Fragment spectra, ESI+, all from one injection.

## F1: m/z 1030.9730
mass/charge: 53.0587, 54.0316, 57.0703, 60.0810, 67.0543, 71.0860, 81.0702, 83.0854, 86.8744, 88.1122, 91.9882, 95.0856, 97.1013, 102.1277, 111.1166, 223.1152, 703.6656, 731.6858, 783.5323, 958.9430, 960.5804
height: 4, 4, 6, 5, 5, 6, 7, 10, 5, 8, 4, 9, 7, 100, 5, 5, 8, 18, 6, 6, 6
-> By mass alone: 102.1277 C6H16N+, 97.1013 C7H13+, 95.0856 C7H11+, 88.1122 C5H14N+, 83.0854 C6H11+, 81.0702 C6H9+, 71.0860 C5H11+, 57.0703 C4H9+. Eluted at 26.2 min. Collision energy 27.5.

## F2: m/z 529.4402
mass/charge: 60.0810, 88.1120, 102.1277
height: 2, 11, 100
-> By mass alone: 102.1277 C6H16N+, 88.1120 C5H14N+. Eluted at 26.2 min. Collision energy 27.5.

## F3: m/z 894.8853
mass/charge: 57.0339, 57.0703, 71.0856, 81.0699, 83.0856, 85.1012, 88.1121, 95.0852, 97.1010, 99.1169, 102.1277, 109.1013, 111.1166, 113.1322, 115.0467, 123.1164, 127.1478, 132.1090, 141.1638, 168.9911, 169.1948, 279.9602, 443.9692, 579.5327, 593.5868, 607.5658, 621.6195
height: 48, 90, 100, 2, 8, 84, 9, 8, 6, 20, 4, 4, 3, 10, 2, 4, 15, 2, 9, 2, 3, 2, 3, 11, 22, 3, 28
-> By mass alone: 127.1478 C9H19+, 113.1322 C8H17+, 99.1169 C7H15+, 88.1121 C5H14N+, 85.1012 C6H13+, 71.0856 C5H11+, 57.0703 C4H9+, 57.0339 C3H5O+. Eluted at 26.3 min. Collision energy 27.5.

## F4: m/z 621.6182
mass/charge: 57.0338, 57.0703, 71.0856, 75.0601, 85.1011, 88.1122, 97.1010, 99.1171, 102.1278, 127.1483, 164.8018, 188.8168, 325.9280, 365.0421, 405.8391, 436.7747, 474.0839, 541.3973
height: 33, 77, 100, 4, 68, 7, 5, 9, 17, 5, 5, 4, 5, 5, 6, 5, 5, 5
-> By mass alone: 127.1483 C9H19+, 102.1278 C6H16N+, 99.1171 C7H15+, 88.1122 C5H14N+, 85.1011 C6H13+, 71.0856 C5H11+, 57.0703 C4H9+, 57.0338 C3H5O+. Eluted at 26.3 min. Collision energy 27.5.

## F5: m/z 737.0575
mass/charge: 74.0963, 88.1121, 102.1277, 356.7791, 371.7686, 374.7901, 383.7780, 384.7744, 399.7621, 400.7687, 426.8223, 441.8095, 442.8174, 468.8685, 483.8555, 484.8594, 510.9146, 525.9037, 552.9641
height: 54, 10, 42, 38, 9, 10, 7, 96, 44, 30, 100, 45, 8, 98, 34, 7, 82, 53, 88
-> By mass alone: 102.1277 C6H16N+, 88.1121 C5H14N+, 74.0963 C4H12N+. Eluted at 26.3 min. Collision energy 27.5.

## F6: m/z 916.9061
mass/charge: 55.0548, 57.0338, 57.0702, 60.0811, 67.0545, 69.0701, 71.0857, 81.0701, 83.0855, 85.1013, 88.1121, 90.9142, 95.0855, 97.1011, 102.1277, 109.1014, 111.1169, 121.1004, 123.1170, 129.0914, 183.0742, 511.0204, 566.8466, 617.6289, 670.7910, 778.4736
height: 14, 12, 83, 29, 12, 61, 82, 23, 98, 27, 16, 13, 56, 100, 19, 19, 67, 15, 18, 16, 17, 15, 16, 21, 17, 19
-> By mass alone: 111.1169 C8H15+, 97.1011 C7H13+, 95.0855 C7H11+, 83.0855 C6H11+, 71.0857 C5H11+, 69.0701 C5H9+, 60.0811 C3H10N+, 57.0702 C4H9+. Eluted at 26.3 min. Collision energy 27.5.

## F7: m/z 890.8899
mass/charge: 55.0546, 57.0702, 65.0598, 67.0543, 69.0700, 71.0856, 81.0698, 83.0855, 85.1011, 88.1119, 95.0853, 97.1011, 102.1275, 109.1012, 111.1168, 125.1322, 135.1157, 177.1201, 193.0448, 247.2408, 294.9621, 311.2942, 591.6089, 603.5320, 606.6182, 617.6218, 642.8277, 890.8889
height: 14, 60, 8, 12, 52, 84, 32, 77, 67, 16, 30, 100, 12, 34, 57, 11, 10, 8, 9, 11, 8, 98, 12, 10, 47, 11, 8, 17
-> By mass alone: 111.1168 C8H15+, 109.1012 C8H13+, 97.1011 C7H13+, 85.1011 C6H13+, 83.0855 C6H11+, 71.0856 C5H11+, 69.0700 C5H9+, 57.0702 C4H9+. Eluted at 26.3 min. Collision energy 27.5.

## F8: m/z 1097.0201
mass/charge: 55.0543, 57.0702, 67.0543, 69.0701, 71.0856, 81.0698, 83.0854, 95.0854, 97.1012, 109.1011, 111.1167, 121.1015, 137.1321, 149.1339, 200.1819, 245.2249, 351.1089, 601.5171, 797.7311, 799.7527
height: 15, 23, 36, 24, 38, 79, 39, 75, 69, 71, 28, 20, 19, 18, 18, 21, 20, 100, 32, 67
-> The ion is C71H134NO6+. Likely class: Glycerolipids. (p = 0.92). Eluted at 26.3 min. Collision energy 27.5.

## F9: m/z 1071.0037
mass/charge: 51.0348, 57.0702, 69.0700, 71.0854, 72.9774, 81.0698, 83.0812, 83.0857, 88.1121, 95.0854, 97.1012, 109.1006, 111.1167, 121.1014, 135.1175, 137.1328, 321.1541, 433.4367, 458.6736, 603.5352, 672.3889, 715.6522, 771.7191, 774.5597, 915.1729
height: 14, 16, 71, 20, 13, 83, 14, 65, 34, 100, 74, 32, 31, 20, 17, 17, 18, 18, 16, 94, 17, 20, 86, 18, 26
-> Fragments: 771.7191 C51H95O4+, 603.5352 C39H71O4+, 95.0854 C7H11+, 81.0698 C6H9+. Best ion formula, uncertain: C69H132NO6+. Likely class: Glycerolipids. (p = 0.74). Eluted at 26.3 min. Collision energy 27.5.

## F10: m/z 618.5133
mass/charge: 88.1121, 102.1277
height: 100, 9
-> By mass alone: 102.1277 C6H16N+, 88.1121 C5H14N+. Eluted at 26.3 min. Collision energy 27.5.

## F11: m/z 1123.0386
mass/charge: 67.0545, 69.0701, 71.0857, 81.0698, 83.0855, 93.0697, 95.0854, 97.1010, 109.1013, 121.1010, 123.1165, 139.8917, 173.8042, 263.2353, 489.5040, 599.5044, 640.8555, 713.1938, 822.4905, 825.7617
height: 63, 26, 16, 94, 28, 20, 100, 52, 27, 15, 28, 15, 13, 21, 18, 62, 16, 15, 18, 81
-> Main product ions: 123.1165 C9H15+, 97.1010 C7H13+, 95.0854 C7H11+, 83.0855 C6H11+, 81.0698 C6H9+, 67.0545 C5H7+. Best ion formula, uncertain: C73H136NO6+. Eluted at 26.4 min. Collision energy 27.5.

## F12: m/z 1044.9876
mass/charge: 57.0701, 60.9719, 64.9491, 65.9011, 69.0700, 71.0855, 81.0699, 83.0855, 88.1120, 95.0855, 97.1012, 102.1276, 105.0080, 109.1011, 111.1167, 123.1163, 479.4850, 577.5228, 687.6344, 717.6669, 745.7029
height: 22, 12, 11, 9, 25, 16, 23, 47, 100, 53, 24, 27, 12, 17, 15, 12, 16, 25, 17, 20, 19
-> Best ion formula, uncertain: C67H130NO6+. (p = 0.88). Eluted at 26.4 min. Collision energy 27.5.

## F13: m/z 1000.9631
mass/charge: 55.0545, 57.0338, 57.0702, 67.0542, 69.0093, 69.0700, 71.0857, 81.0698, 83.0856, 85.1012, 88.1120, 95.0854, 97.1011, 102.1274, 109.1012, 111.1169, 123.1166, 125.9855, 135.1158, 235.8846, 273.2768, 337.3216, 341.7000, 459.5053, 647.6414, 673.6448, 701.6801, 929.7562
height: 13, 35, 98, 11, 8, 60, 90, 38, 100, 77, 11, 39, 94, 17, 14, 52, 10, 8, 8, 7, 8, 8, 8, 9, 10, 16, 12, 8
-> Best ion formula, uncertain: C65H126NO5+. Another ion of the same compound would help confirm this. (p = 0.62). Eluted at 26.4 min. Collision energy 27.5.

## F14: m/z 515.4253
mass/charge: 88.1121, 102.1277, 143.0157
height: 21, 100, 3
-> By mass alone: 102.1277 C6H16N+, 88.1121 C5H14N+. Formula candidates: C29H59N2O3S+ 0.16. Eluted at 26.4 min. Collision energy 27.5.

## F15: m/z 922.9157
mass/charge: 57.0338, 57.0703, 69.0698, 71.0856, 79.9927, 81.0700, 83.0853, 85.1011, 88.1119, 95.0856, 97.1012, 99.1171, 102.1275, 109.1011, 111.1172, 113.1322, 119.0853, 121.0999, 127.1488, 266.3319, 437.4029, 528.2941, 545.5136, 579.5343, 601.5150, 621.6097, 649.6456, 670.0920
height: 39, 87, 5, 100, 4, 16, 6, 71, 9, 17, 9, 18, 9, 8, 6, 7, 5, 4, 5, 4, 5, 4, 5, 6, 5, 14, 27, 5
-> By mass alone: 99.1171 C7H15+, 95.0856 C7H11+, 88.1119 C5H14N+, 85.1011 C6H13+, 81.0700 C6H9+, 71.0856 C5H11+, 57.0703 C4H9+, 57.0338 C3H5O+. Eluted at 26.5 min. Collision energy 27.5.

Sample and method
MS platform: Thermo Q Exactive Orbitrap
Study design: Heart lipidomics of wild type and CHCHD10 S55L heterozygous knock-in mice fed a control or high fat diet from in utero until 75 days. The study tests how high fat diet alters the heart lipid profile in mutant versus wild type mice.
This injection: run type: pooled QC; method: positive mode; genotype: WT; material: Heart; chromatography: Reversed phase; Imtakt Cadenza CD-C18 (150 x 2.1mm, 3um)
Project: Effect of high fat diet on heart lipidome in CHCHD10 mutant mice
